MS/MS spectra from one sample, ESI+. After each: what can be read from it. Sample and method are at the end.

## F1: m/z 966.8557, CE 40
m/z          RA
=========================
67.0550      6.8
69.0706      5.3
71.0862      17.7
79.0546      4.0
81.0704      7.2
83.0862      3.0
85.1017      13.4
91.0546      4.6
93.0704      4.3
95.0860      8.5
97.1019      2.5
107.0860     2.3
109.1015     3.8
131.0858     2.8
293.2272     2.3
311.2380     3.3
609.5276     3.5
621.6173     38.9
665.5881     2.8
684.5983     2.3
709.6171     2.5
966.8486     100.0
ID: Ion formula probably C61H114NaO6+. The spectrum may be mixed. It comes off at 17.1 min.

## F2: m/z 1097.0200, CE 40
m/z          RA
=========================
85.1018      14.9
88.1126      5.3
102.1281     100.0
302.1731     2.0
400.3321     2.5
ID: Ion formula probably C71H134NO6+. It comes off at 17.1 min.
Annotated peaks: 85.1018: C6H13+

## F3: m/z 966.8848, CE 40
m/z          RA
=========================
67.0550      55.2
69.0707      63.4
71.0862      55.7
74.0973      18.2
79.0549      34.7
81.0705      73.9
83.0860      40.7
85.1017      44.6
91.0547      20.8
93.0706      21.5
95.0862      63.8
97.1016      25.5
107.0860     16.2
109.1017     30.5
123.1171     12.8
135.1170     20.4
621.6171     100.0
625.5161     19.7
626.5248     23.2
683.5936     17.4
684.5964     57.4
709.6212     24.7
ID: Ion formula probably C63H116NO5+. Another ion of the same compound would help confirm this. The spectrum may be mixed. It comes off at 17.1 min.
Annotated peaks: 67.0550: C5H7+; 69.0707: C5H9+; 71.0862: C5H11+; 74.0973: C4H12N+; 79.0549: C6H7+; 81.0705: C6H9+; 83.0860: C6H11+; 85.1017: C6H13+; 91.0547: C7H7+; 93.0706: C7H9+; 95.0862: C7H11+; 97.1016: C7H13+; 107.0860: C8H11+; 109.1017: C8H13+; 123.1171: C9H15+; 135.1170: C10H15+; 621.6171: C41H81O3+; 684.5964: C44H78NO4+

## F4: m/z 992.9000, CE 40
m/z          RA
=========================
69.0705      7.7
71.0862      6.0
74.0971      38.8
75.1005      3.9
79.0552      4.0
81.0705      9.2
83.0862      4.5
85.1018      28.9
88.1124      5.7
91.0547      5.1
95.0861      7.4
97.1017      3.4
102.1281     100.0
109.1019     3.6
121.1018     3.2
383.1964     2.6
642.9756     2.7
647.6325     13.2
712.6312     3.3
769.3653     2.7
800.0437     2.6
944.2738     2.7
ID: Ion formula probably C65H118NO5+. Another ion of the same compound would help confirm this. The spectrum may be mixed. It comes off at 17.1 min.
Annotated peaks: 69.0705: C5H9+; 71.0862: C5H11+; 74.0971: C4H12N+; 81.0705: C6H9+; 83.0862: C6H11+; 85.1018: C6H13+; 88.1124: C5H14N+; 91.0547: C7H7+; 95.0861: C7H11+; 102.1281: C6H16N+; 647.6325: C43H83O3+

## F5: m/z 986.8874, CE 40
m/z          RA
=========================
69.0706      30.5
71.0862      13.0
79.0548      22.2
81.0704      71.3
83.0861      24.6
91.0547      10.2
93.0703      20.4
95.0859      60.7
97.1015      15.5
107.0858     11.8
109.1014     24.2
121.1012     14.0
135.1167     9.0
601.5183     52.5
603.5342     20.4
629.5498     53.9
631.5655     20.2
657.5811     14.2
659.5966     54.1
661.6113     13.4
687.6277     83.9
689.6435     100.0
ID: Low-mass fragments fit 135.1167 C10H15+, 121.1012 C9H13+, 109.1014 C8H13+, 107.0858 C8H11+, 97.1015 C7H13+, 95.0859 C7H11+, 93.0703 C7H9+, 91.0547 C7H7+, 83.0861 C6H11+, 81.0704 C6H9+, 79.0548 C6H7+, 71.0862 C5H11+, 69.0706 C5H9+. The spectrum may be mixed. It comes off at 17.1 min.

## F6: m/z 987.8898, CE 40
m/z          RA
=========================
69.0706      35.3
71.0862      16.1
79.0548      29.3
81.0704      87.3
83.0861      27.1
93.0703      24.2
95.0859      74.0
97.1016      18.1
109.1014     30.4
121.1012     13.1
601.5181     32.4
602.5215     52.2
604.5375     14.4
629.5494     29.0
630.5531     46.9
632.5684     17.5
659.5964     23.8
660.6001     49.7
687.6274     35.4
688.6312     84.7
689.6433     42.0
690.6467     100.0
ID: Low-mass fragments fit 121.1012 C9H13+, 109.1014 C8H13+, 97.1016 C7H13+, 95.0859 C7H11+, 93.0703 C7H9+, 83.0861 C6H11+, 81.0704 C6H9+, 79.0548 C6H7+, 71.0862 C5H11+, 69.0706 C5H9+. The spectrum may be mixed. It comes off at 17.1 min.

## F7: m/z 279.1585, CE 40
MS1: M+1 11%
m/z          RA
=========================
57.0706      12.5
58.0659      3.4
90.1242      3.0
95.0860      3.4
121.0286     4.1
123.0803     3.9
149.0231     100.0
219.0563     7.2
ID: Likely Dibutyl phthalate, CCCCOC(=O)c1ccccc1C(=O)OCCCC or a close isomer (C16H22O4, [M+H]+). Class: Benzene and substituted derivatives. It comes off at 17.1 min.
Chance of each structure for C16H22O4 [M+H]+: Dibutyl phthalate, CCCCOC(=O)c1ccccc1C(=O)OCCCC (0.82); Diisobutyl phthalate, CC(C)COC(=O)c1ccccc1C(=O)OCC(C)C (0.06); something else (0.12)
Annotated peaks: 57.0706: C4H9+; 121.0286: C7H5O2+; 149.0231: C8H5O3+

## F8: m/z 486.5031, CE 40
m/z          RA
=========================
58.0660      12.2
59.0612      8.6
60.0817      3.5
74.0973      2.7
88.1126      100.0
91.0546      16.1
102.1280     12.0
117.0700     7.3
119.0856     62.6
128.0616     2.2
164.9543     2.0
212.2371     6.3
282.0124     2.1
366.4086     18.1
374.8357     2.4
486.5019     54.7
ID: Ranked ion formulas (unconfirmed): C34H64N+ 0.87. Assuming C34H64N+: fragment formulas: 366.4086 C25H52N+, 212.2371 C14H30N+, 119.0856 C9H11+, 117.0700 C9H9+, 102.1280 C6H16N+, 91.0546 C7H7+, 88.1126 C5H14N+, 58.0660 C3H8N+. The spectrum may be mixed. It comes off at 17.2 min.

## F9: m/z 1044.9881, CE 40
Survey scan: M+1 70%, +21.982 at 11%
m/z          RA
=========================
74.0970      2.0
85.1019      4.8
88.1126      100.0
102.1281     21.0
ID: Ion formula probably C67H130NO6+. This scan alone may not settle the call. It comes off at 17.2 min.
Annotated peaks: 85.1019: C6H13+

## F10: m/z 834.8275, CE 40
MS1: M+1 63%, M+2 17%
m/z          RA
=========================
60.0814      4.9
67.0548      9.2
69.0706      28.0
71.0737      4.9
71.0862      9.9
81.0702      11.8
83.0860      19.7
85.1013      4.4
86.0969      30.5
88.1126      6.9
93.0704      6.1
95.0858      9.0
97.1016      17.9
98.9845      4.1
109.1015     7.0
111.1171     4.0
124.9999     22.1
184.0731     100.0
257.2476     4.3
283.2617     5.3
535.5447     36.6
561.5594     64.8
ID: Low-mass fragments fit 109.1015 C8H13+, 97.1016 C7H13+, 95.0858 C7H11+, 93.0704 C7H9+, 88.1126 C5H14N+, 86.0969 C5H12N+, 83.0860 C6H11+, 81.0702 C6H9+, 71.0862 C5H11+, 69.0706 C5H9+, 67.0548 C5H7+. It comes off at 17.2 min.

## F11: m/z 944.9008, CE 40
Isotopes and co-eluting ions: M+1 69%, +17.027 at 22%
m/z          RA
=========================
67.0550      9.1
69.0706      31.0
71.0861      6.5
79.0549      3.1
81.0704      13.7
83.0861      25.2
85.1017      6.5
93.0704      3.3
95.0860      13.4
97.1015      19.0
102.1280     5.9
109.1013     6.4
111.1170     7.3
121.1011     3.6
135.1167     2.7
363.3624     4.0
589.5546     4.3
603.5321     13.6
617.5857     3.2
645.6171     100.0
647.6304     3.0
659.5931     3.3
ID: Ion formula probably C61H118NO5+. It comes off at 17.2 min.
Annotated peaks: 67.0550: C5H7+; 69.0706: C5H9+; 71.0861: C5H11+; 81.0704: C6H9+; 83.0861: C6H11+; 85.1017: C6H13+; 95.0860: C7H11+; 97.1015: C7H13+; 109.1013: C8H13+; 111.1170: C8H15+; 589.5546: C39H73O3+; 645.6171: C43H81O3+

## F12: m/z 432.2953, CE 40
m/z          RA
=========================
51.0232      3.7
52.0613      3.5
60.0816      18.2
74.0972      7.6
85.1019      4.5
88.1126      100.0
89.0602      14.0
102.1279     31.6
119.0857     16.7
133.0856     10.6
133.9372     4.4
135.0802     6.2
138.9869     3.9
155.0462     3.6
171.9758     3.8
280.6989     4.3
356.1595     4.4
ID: Ranked ion formulas (unconfirmed): C22H42NO7+ 0.76. Assuming C22H42NO7+: assigned ions: 135.0802 C9H11O+, 133.0856 C6H13O3+, 119.0857 C9H11+, 102.1279 C6H16N+, 89.0602 C4H9O2+, 88.1126 C5H14N+, 85.1019 C6H13+, 74.0972 C4H12N+, 60.0816 C3H10N+. The spectrum may be mixed. It comes off at 17.2 min.

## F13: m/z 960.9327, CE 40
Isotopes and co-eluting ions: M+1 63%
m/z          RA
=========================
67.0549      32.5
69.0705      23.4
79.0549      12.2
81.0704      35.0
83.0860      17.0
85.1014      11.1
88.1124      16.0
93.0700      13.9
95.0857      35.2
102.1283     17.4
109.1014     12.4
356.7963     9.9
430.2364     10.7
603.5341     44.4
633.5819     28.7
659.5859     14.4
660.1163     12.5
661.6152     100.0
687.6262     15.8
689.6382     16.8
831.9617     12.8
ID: Low-mass fragments fit 109.1014 C8H13+, 102.1283 C6H16N+, 95.0857 C7H11+, 93.0700 C7H9+, 88.1124 C5H14N+, 85.1014 C6H13+, 83.0860 C6H11+, 81.0704 C6H9+, 79.0549 C6H7+, 69.0705 C5H9+, 67.0549 C5H7+. It comes off at 17.2 min.

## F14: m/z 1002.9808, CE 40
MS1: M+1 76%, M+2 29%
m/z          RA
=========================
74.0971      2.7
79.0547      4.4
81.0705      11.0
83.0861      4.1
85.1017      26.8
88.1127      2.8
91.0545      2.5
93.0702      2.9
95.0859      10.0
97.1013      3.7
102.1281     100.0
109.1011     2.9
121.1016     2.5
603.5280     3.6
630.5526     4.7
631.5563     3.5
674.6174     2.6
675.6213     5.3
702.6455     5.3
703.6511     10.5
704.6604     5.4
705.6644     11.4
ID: Low-mass fragments fit 102.1281 C6H16N+, 95.0859 C7H11+, 85.1017 C6H13+, 81.0705 C6H9+. It comes off at 17.2 min.

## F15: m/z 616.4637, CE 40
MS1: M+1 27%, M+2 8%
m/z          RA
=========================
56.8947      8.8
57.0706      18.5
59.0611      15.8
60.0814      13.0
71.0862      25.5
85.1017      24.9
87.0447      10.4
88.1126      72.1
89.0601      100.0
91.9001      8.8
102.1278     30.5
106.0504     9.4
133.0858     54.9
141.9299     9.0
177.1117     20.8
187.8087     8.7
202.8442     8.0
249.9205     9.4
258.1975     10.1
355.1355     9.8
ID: Ion formula probably C30H66NO11+. It comes off at 17.2 min.
Annotated peaks: 57.0706: C4H9+; 71.0862: C5H11+; 85.1017: C6H13+; 87.0447: C4H7O2+; 89.0601: C4H9O2+; 133.0858: C6H13O3+; 177.1117: C8H17O4+; 258.1975: C18H26O+•

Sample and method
Sample origin: Mus musculus
Instrument: Thermo Q Exactive Plus Orbitrap
Sample: time: 3 days post-surgery; material: heart; method: positive ion mode, reversed phase C18; genotype: Fgf21 floxed control (wild type); treatment: transverse aortic constriction; surgery: TAC
Project: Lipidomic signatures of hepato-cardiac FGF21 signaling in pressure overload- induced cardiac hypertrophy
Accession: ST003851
